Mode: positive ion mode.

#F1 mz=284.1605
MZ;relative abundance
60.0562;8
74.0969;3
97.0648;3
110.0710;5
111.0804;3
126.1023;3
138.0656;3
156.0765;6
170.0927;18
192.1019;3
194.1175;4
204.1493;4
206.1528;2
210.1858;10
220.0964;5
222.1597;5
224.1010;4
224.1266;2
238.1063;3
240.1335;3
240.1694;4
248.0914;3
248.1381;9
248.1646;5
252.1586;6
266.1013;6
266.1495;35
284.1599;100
Mass differences fit H2O to 266.1495. Small ions: 170.0927 C7H12N3O2+, 111.0804 C7H11O+, 97.0648 C6H9O+, 74.0969 C4H12N+. No confident formula. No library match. Elutes at 2.3 min.

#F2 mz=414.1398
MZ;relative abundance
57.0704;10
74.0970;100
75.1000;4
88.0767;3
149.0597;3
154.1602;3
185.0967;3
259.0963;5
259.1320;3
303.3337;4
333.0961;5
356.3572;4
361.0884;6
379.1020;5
Small ions: 74.0970 C4H12N+, 57.0704 C4H9+. No confident formula. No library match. Elutes at 2.3 min.

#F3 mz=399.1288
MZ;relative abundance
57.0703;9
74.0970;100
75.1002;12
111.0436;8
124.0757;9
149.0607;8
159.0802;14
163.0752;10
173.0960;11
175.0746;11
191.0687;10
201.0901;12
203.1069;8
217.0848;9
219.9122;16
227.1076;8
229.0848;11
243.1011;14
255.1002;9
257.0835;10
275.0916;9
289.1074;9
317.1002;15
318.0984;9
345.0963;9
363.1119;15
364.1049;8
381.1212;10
Composition C18H23O10+; not identified further. This scan alone may not settle the call. Elutes at 2.3 min.

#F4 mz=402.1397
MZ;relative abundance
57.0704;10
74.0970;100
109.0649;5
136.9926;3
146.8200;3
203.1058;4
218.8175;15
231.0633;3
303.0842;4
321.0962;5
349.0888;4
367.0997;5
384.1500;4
Best ion formula, uncertain: C17H24NO10+. Another ion of the same compound would help confirm this. Elutes at 2.3 min.

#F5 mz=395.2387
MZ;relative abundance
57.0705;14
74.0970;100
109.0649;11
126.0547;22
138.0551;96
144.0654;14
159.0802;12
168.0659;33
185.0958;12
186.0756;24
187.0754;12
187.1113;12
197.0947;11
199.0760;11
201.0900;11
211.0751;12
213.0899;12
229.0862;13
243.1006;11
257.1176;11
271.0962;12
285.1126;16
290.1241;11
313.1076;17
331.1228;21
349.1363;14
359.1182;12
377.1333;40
Small ions: 168.0659 C8H10NO3+, 138.0551 C7H8NO2+, 109.0649 C7H9O+, 74.0970 C4H12N+, 57.0705 C4H9+. No confident formula. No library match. Elutes at 2.3 min.

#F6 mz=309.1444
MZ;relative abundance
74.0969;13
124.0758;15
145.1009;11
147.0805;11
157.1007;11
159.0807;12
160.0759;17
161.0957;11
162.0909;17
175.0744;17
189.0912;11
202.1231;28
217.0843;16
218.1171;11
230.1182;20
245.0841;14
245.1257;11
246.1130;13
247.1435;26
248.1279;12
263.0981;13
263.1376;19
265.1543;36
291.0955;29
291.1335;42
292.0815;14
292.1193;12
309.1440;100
Mass differences fit NH3 to 292.1193, H2O to 291.1335, CO2 to 265.1543. Composition C15H21N2O5+; not identified further. This scan alone may not settle the call. Elutes at 2.3 min.

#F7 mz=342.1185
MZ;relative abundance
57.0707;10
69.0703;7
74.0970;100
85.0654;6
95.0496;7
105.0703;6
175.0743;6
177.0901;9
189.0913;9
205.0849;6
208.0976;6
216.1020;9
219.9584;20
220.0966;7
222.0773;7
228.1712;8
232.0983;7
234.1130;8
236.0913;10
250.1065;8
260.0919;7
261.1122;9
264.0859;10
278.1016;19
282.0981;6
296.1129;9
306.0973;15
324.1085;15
Mass differences fit H2O to 324.1085, 2 H2O to 306.0973. Fragment formulas: 324.1085 C15H18NO7+, 74.0970 C4H12N+. C15H20NO8+; most likely C15H19NO8 as [M+H]+. No structure assigned. Elutes at 2.3 min.

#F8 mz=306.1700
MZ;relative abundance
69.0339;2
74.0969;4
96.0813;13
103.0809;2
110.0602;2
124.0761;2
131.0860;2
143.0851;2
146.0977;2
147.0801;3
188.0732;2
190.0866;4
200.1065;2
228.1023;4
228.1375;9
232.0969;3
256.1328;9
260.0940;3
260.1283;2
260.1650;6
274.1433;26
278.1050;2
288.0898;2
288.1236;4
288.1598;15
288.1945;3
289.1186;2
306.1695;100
Mass differences fit H2O to 288.1598, CH2O2 to 260.1650. Peaks explained: 288.1598 C17H22NO3+, 260.1650 C16H22NO2+, 190.0866 C11H12NO2+, 96.0813 C6H10N+. C17H24NO4+; most likely C17H23NO4 as [M+H]+. No structure assigned. Elutes at 2.3 min.

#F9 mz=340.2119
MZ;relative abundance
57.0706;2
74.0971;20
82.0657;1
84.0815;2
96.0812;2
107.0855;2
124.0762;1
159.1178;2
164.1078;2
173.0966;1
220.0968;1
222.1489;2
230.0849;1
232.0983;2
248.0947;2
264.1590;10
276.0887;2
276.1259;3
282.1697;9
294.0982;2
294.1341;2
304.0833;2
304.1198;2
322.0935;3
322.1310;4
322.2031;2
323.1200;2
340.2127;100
Best ion formula, uncertain: C18H30NO5+. Elutes at 2.4 min.

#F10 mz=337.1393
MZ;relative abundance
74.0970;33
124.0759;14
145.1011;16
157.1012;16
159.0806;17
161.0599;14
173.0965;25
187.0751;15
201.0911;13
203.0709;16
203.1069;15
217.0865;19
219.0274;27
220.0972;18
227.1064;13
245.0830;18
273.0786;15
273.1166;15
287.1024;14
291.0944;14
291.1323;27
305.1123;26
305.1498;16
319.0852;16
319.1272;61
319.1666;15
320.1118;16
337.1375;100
Small ions: 159.0806 C11H11O+, 157.1012 C12H13+, 145.1011 C11H13+, 124.0759 C7H10NO+, 74.0970 C4H12N+. No confident formula. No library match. Elutes at 2.4 min.

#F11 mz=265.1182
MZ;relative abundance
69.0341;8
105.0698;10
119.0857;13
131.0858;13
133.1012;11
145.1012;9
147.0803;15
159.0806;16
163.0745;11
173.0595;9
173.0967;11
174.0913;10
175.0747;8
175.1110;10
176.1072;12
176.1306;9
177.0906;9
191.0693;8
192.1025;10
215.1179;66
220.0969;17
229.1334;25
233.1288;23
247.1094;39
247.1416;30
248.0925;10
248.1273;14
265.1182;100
Mass differences fit NH3 to 248.0925, H2O to 247.1094, CH3NO to 220.0969. Peaks explained: 220.0969 C12H14NO3+, 159.0806 C11H11O+, 147.0803 C10H11O+, 131.0858 C10H11+. Composition C13H17N2O4+; not identified further. Elutes at 2.4 min.

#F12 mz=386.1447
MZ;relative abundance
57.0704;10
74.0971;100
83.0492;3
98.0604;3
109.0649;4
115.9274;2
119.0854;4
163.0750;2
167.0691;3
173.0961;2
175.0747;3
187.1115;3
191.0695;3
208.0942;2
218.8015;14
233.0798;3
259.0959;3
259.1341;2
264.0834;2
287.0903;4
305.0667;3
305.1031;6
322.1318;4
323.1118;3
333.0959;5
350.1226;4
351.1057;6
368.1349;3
Best ion formula, uncertain: C17H24NO9+. This scan alone may not settle the call. Elutes at 2.4 min.

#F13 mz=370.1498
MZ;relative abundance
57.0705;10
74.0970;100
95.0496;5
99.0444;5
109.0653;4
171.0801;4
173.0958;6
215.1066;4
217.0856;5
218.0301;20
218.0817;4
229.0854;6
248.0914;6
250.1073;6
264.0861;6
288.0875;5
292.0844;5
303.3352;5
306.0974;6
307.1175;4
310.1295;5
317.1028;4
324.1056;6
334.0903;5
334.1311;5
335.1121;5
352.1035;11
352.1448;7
Fragments: 218.0301 C7H8NO7+, 74.0970 C4H12N+, 57.0705 C4H9+. Best ion formula, uncertain: C17H24NO8+. Elutes at 2.4 min.

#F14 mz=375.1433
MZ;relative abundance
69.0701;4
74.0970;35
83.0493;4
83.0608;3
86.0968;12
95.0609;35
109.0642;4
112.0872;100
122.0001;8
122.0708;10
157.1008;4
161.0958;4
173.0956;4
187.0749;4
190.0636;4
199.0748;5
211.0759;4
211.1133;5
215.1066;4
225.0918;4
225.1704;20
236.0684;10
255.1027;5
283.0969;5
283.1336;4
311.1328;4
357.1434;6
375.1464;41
Small ions: 112.0872 C5H10N3+, 95.0609 C5H7N2+, 86.0968 C5H12N+, 74.0970 C4H12N+. No confident formula. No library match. Elutes at 2.4 min.

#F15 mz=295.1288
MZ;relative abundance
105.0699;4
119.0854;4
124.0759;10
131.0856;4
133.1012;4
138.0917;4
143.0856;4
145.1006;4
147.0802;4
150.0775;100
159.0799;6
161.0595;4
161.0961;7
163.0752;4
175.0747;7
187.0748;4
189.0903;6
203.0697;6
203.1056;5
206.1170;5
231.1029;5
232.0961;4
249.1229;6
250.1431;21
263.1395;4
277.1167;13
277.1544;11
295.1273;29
Composition C14H19N2O5+; not identified further. This scan alone may not settle the call. Elutes at 2.4 min.

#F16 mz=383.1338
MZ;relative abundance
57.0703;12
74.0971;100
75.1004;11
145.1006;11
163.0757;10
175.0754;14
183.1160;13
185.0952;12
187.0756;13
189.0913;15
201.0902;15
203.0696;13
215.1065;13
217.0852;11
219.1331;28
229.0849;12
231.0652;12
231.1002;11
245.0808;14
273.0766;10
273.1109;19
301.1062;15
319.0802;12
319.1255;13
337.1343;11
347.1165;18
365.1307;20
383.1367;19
Composition C18H23O9+; not identified further. This scan alone may not settle the call. Elutes at 2.4 min.

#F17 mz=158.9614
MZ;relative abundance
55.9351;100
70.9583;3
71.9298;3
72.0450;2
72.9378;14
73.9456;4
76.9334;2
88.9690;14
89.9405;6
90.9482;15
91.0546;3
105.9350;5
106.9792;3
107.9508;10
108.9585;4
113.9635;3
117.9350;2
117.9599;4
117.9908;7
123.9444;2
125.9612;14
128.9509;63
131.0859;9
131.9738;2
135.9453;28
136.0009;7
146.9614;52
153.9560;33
Likely inorganic or metal-containing ion. Elutes at 2.4 min.

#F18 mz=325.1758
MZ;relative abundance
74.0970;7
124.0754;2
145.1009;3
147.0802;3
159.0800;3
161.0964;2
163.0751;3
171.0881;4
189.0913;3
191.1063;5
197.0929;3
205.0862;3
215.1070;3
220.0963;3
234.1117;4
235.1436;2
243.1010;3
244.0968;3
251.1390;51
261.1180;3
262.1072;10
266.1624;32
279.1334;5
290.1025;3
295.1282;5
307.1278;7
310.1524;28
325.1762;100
Reads as calcium adduct ion (CaC10H29N4O5+). Elutes at 2.5 min.

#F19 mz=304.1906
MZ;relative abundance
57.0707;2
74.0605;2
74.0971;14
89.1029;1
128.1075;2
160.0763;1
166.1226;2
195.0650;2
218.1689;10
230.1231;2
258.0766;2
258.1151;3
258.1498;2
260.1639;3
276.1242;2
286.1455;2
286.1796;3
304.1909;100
Mass differences fit C2H6O to 258.1498. Best ion formula, uncertain: C18H26NO3+. Elutes at 2.5 min.

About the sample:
Source given for the study: environmental samples
Acquired on: Q Exactive
Study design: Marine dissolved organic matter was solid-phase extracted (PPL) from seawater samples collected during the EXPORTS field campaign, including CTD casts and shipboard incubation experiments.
Method: LC-MS/MS positive mode, Q Exactive
Material: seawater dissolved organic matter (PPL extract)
Setting: CTD cast seawater
Data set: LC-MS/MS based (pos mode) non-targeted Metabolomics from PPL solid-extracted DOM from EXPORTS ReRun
